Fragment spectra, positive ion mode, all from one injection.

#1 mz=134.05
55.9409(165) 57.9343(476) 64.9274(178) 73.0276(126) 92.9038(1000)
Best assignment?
Reads as inorganic or metal-containing ion. A better scan would help confirm this. Estimated probability 0.78. Elutes at 8.6 min.

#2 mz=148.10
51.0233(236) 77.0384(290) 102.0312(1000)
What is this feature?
Reads as inorganic or metal-containing ion. A better scan would help confirm this. Estimated probability 0.78. Elutes at 8.6 min.

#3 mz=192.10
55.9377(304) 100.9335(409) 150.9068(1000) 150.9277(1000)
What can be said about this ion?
Reads as inorganic or metal-containing ion. A better scan would help confirm this. Estimated probability 0.78. Elutes at 8.6 min.

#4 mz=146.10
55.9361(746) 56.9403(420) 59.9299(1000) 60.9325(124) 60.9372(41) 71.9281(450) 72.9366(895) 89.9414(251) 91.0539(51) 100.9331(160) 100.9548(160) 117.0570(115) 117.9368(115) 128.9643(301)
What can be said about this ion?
Reads as inorganic or metal-containing ion. Estimated probability 0.80. Elutes at 8.7 min.

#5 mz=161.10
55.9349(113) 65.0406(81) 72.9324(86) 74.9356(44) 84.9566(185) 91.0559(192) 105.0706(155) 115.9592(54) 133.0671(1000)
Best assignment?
Reads as inorganic or metal-containing ion. A better scan would help confirm this. Estimated probability 0.78. Elutes at 8.7 min.

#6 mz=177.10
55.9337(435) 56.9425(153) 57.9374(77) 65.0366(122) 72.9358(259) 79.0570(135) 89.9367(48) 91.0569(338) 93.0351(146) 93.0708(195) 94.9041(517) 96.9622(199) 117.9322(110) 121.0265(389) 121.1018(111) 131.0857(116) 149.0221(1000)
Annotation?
Reads as inorganic or metal-containing ion. A better scan would help confirm this. Estimated probability 0.78. Elutes at 8.7 min.

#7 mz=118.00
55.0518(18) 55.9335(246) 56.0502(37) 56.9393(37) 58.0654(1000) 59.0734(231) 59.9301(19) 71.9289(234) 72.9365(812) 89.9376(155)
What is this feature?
Reads as inorganic or metal-containing ion. Estimated probability 0.80. Elutes at 8.7 min.

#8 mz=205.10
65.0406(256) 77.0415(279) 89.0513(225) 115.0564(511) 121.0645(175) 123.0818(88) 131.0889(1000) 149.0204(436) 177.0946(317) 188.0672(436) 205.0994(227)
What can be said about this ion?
Reads as inorganic or metal-containing ion. A better scan would help confirm this. Estimated probability 0.78. Elutes at 8.7 min.

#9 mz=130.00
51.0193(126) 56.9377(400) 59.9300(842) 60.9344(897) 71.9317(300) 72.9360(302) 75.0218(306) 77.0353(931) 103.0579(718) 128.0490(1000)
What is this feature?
Reads as inorganic or metal-containing ion. A better scan would help confirm this. Estimated probability 0.78. Elutes at 8.7 min.

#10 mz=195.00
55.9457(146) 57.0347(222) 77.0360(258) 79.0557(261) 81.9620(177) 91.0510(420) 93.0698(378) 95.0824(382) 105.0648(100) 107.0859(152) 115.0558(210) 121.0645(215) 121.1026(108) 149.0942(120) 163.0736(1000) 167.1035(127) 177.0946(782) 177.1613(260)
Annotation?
Formula: undetermined. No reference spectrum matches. Elutes at 8.7 min.

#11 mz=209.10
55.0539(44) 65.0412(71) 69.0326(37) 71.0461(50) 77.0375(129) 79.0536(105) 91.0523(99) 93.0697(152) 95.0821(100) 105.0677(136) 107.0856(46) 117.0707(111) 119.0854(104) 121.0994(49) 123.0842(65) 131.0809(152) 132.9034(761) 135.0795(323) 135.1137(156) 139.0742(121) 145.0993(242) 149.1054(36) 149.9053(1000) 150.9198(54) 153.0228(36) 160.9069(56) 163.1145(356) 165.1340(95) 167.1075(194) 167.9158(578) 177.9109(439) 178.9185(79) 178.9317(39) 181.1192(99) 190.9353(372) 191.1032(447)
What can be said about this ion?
Reads as inorganic or metal-containing ion. A better scan would help confirm this. Estimated probability 0.78. Elutes at 8.7 min.

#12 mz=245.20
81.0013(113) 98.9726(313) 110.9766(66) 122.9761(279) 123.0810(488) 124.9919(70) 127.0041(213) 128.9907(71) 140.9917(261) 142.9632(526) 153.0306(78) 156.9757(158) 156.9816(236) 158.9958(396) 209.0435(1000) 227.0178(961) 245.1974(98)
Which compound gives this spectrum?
Reads as inorganic or metal-containing ion. A better scan would help confirm this. Estimated probability 0.78. Elutes at 8.7 min.

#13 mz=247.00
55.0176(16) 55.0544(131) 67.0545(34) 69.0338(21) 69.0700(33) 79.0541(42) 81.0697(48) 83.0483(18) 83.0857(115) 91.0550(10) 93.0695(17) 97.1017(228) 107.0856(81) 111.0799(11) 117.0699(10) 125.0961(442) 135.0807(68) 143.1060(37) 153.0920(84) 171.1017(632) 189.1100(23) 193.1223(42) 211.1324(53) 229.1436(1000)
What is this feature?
Reads as inorganic or metal-containing ion. A better scan would help confirm this. Estimated probability 0.78. Elutes at 8.7 min.

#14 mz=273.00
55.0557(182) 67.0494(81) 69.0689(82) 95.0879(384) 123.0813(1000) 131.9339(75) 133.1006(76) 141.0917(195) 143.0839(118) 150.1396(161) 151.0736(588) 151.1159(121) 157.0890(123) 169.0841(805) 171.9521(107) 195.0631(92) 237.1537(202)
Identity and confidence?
Reads as inorganic or metal-containing ion. A better scan would help confirm this. Estimated probability 0.78. Elutes at 8.7 min.

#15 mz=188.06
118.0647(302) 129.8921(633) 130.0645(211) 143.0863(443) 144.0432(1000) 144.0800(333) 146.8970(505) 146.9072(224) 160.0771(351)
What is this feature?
Reads as inorganic or metal-containing ion. A better scan would help confirm this. Estimated probability 0.78. Elutes at 8.7 min.

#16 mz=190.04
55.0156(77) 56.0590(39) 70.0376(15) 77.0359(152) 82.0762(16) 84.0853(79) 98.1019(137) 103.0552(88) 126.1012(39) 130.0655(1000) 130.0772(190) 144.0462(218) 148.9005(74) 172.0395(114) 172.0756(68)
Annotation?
Reads as inorganic or metal-containing ion. A better scan would help confirm this. Estimated probability 0.78. Elutes at 8.7 min.

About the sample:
Source: Mus musculus
Acquired on: ABI Sciex 5600 TripleTOF
This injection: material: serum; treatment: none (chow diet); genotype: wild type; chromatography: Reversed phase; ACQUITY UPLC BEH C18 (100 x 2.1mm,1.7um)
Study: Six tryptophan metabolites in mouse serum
